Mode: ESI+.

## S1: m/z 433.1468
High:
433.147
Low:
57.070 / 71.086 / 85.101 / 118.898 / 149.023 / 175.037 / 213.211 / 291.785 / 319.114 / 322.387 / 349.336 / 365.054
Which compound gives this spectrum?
Low-mass fragments fit 85.101 C6H13+, 71.086 C5H11+, 57.070 C4H9+. Formula candidates: C15H30O12P+ (67% of fragment height); C20H26NaO9+ (67% of fragment height). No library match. Retention 1.3 min.

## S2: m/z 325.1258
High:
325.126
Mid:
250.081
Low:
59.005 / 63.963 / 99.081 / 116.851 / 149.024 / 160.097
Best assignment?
Tentative composition C14H22NaO7+. This scan alone may not settle the call. (p = 0.70). Retention 1.3 min.

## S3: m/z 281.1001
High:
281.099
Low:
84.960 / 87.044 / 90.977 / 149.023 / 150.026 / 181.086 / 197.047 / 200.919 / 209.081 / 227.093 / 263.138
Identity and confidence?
Tentative composition C12H18NaO6+. Another ion of the same compound would help confirm this. Retention 1.3 min.

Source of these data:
MS platform: Q Exactive
Run type: medium control
Material: bedding
Project: ONR RatStudy
Accession: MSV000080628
